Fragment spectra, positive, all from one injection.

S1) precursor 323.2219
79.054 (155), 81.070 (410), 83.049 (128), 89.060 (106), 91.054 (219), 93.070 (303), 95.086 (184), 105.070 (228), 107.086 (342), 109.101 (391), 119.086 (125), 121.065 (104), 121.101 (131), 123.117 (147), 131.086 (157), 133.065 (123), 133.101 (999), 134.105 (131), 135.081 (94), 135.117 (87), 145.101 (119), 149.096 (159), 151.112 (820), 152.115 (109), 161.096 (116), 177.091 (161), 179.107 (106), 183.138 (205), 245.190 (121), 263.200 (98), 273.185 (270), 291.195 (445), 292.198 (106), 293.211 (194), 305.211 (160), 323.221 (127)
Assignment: Precursor loses H2O to 305.211, CH2O to 293.211, CH4O to 291.195. Tentatively the lipid FA 18:4;O2 methyl ester (C19H30O4, [M+H]+). Estimated probability 0.51. Retention time: 5.4 min.

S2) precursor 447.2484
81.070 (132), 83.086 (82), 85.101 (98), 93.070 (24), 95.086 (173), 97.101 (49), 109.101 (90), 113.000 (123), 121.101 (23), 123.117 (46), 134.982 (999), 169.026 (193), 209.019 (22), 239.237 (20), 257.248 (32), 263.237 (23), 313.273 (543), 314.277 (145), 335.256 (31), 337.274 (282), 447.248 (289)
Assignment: Tentatively CCCCCCCCCCCCCCCC(=O)OCC(O)COP(=O)(O)OC or a related isomer (C20H41O7P, [M+Na]+). Estimated probability 0.52. Retention time: 5.4 min.
Candidates for C20H41O7P [M+Na]+, with the chance of each: CCCCCCCCCCCCCCCC(=O)OCC(O)COP(=O)(O)OC: 41%; CCCCCCCCCCCCCCCC(=O)OC(CO)COP(=O)(O)OC (in silico): 3%; something else: 56%

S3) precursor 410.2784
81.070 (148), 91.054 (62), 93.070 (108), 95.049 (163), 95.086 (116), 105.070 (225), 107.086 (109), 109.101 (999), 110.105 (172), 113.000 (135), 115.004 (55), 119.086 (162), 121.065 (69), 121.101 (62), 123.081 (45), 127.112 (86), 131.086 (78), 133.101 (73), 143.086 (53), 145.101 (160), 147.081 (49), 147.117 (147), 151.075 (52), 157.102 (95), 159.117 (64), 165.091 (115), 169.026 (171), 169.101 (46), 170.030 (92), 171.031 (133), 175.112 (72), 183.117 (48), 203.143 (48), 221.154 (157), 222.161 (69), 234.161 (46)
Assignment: By mass alone: 145.101 C11H13+, 119.086 C9H11+, 109.101 C8H13+, 105.070 C8H9+, 95.049 C6H7O+. Retention time: 5.4 min.

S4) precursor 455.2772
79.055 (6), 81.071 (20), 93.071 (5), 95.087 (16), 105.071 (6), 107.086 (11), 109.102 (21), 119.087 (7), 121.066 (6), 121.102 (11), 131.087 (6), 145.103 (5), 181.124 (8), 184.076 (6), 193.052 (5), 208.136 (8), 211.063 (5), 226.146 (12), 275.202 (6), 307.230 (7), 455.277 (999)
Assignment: Best ion formula, uncertain: C26H40NaO5+. Estimated probability 0.61. Retention time: 5.4 min.

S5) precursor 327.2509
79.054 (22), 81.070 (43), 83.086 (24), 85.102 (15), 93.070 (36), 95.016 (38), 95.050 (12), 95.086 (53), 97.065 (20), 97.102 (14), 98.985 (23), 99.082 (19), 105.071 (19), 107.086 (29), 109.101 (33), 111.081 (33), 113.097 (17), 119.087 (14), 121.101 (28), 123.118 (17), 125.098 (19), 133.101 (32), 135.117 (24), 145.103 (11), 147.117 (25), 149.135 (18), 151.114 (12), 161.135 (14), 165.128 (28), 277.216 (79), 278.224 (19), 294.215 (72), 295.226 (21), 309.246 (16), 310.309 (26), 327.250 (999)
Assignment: Precursor loses CH4O to 295.226. C17H36NaO4+; most likely C17H36O4 as [M+Na]+. No structure assigned. Another ion of the same compound would help confirm this. Estimated probability 0.89. Retention time: 5.4 min.

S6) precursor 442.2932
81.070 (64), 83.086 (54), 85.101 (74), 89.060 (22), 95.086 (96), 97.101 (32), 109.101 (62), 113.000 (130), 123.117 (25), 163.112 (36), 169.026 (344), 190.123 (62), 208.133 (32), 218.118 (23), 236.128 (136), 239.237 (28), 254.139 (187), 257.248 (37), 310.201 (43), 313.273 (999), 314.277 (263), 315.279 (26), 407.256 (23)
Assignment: Peaks explained: 313.273 C19H37O3+, 169.026 C4H10O5P+. Tentatively CCCCCCCCCCCCCCCC(=O)OCC(O)COP(=O)(O)OC or a related isomer (C20H41O7P, [M+NH4]+). Estimated probability 0.52. Retention time: 5.4 min.
Candidates for C20H41O7P [M+NH4]+, with the chance of each: CCCCCCCCCCCCCCCC(=O)OCC(O)COP(=O)(O)OC: 52%; CCCCCCCCCCCCCCCC(=O)OC(CO)COP(=O)(O)OC (in silico): 3%; something else: 45%

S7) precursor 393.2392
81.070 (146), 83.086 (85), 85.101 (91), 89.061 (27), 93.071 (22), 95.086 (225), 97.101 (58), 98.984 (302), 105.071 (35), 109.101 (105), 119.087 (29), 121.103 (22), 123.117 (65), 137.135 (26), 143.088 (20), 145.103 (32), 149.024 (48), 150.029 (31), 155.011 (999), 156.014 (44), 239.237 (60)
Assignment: The ion is C19H38O6P+. Estimated probability 0.99. Retention time: 5.3 min.

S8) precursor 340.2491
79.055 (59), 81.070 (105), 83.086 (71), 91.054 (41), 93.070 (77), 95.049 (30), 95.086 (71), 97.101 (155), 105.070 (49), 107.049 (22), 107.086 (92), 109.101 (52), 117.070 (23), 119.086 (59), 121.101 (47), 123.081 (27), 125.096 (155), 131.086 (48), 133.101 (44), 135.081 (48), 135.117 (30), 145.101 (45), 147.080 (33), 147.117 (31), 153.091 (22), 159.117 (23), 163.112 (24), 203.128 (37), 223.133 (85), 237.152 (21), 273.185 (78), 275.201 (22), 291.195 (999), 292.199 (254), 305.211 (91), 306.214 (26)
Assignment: Tentatively the lipid FA 18:4;O2 methyl ester (C19H30O4, [M+NH4]+). Estimated probability 0.56. Retention time: 5.3 min.

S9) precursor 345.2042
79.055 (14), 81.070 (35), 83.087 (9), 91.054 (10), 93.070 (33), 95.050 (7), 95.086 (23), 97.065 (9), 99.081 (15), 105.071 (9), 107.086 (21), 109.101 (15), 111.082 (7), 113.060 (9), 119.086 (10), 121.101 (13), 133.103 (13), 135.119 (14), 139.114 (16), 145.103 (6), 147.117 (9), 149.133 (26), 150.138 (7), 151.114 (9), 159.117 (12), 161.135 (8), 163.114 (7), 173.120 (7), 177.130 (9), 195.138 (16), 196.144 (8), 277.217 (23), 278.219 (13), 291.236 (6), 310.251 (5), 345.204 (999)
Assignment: Best ion formula, uncertain: C19H30NaO4+. Estimated probability 0.63. Retention time: 5.3 min.

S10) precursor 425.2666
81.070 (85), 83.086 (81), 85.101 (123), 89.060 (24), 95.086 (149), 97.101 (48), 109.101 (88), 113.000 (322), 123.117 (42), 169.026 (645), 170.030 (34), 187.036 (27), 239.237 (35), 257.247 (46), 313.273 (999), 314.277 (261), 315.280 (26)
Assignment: Tentatively CCCCCCCCCCCCCCCC(=O)OCC(O)COP(=O)(O)OC or a related isomer (C20H41O7P, [M+H]+). Estimated probability 0.62. Retention time: 5.4 min.
Candidates for C20H41O7P [M+H]+, with the chance of each: CCCCCCCCCCCCCCCC(=O)OCC(O)COP(=O)(O)OC: 62%; CCCCCCCCCCCCCCCC(=O)OC(CO)COP(=O)(O)OC (in silico): 5%; something else: 33%

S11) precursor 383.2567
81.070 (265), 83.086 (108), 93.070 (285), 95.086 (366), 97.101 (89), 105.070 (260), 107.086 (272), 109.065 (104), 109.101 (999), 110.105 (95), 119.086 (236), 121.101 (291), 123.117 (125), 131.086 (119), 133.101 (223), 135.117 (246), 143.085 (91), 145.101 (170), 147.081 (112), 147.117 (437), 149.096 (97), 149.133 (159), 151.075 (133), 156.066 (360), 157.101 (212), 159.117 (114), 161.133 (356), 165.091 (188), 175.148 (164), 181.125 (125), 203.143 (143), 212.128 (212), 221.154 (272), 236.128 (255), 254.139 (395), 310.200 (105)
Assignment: Main product ions: 147.117 C11H15+, 109.101 C8H13+. C25H35O3+; most likely C25H34O3 as [M+H]+. No structure assigned. Estimated probability 0.88. Retention time: 5.4 min.

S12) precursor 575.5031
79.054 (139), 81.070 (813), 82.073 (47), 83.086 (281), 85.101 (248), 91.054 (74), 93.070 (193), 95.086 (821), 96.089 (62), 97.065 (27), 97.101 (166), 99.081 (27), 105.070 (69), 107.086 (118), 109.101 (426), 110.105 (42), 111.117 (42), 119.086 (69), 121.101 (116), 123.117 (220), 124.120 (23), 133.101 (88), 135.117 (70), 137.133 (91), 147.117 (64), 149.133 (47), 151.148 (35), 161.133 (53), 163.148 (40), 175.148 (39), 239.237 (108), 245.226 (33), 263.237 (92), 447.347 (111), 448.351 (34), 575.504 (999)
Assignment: Best ion formula, uncertain: C37H67O4+. Retention time: 5.4 min.

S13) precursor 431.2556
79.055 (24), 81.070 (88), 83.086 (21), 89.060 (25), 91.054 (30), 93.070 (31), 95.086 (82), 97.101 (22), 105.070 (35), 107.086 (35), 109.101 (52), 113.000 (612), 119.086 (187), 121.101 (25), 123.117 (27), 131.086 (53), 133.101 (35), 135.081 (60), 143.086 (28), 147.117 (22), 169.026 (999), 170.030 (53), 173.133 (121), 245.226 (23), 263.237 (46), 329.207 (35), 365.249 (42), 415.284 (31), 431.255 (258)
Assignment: By mass alone: 173.133 C13H17+, 135.081 C9H11O+, 119.086 C9H11+, 95.086 C7H11+, 81.070 C6H9+. Formula candidates: C22H40O6P+ 0.59; C27H36NaO3+ 0.08. Top candidate: [M+H]+ of C22H39O6P. Retention time: 5.4 min.

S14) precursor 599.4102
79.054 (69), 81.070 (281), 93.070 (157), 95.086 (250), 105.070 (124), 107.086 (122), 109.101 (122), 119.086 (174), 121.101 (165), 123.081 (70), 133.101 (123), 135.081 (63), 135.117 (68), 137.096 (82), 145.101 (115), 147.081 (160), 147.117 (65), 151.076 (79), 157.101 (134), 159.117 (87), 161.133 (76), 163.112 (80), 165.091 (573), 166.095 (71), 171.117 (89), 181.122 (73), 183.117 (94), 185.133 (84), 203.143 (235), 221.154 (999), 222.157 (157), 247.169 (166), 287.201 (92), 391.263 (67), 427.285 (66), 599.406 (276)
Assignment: Best ion formula, uncertain: C40H55O4+. Estimated probability 0.81. Retention time: 5.3 min.

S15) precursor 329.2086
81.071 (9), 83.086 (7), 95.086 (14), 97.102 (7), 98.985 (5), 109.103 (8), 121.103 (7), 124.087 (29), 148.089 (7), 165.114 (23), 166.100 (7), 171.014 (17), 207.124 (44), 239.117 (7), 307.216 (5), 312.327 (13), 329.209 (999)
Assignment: The ion is C19H30NaO3+. Another ion of the same compound would help confirm this. Retention time: 5.4 min.

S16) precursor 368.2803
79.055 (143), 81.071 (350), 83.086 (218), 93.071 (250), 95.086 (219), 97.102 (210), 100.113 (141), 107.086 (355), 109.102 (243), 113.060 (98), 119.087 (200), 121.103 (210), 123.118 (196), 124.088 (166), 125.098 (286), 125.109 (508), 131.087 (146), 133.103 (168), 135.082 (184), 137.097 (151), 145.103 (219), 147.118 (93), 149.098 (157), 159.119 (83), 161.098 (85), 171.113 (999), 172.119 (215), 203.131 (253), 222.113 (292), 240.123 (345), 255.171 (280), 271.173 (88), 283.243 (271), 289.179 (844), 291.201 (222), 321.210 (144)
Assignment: The ion is C21H38NO4+. A better scan would help confirm this. Retention time: 5.3 min.

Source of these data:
Organism: Zea mays
Acquired on: Q-Exactive
Study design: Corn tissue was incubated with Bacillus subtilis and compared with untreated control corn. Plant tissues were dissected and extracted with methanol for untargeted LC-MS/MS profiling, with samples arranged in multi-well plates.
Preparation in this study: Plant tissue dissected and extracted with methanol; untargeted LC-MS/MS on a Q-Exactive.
Treatment: untreated control
Extract: methanol
Material: corn plant tissue
Project: Corn-Bacillus Interaction V
